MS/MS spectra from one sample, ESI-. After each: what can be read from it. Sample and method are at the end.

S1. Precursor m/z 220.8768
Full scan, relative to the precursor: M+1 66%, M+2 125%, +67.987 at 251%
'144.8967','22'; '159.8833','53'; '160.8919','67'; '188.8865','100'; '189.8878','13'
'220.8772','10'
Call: Reads as inorganic or metal-containing ion. Retention time: 29.3 min. Energy setting: 21.5.

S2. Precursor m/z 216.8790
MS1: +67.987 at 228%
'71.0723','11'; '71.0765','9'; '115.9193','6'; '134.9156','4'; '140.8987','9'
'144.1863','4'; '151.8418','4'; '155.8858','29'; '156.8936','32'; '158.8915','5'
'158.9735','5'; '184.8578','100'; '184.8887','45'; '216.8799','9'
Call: Reads as inorganic or metal-containing ion. Retention time: 29.3 min. Energy setting: 21.5.

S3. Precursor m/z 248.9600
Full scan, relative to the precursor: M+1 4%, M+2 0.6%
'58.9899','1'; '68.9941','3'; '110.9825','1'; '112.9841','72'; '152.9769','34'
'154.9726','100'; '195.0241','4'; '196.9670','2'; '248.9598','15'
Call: Reads as inorganic or metal-containing ion. Retention time: 29.3 min. Energy setting: 21.5.

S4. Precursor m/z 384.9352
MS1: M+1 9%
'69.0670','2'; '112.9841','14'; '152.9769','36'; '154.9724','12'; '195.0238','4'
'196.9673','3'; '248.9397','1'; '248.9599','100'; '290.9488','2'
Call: Reads as inorganic or metal-containing ion. Retention time: 29.3 min. Energy setting: 21.5.

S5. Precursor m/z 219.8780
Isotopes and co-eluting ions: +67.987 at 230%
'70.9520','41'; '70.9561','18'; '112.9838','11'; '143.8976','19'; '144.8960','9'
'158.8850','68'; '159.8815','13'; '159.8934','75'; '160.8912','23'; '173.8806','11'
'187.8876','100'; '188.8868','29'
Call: Reads as inorganic or metal-containing ion. Retention time: 29.3 min. Energy setting: 21.5.

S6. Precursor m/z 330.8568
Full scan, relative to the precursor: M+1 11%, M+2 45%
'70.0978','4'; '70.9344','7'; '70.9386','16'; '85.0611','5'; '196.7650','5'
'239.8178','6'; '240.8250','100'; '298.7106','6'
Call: Reads as inorganic or metal-containing ion. Retention time: 29.3 min. Energy setting: 21.5.

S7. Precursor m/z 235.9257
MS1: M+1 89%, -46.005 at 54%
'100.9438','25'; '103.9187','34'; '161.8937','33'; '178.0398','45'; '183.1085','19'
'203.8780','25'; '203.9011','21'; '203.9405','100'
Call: Reads as inorganic or metal-containing ion. Retention time: 29.3 min. Energy setting: 21.5.

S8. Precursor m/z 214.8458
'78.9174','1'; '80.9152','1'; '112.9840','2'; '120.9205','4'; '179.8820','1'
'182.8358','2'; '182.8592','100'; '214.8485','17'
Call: Reads as inorganic or metal-containing ion. This scan alone may not settle the call. The spectrum may be mixed. Retention time: 29.3 min. Energy setting: 21.5.

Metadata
Organism or sample type: Solanum lycopersicum
MS platform: Thermo Q Exactive Plus Orbitrap
Sample metadata: treatment: hypoxia (48 h waterlogging); extract: isopropanol/chloroform/methanol lipid extraction; material: roots; method: C30 reversed phase, negative mode; strain: Moneymaker; chromatography: Reversed phase; Thermo Accucore C30 (150 x 2.1mm,2.6um)
Data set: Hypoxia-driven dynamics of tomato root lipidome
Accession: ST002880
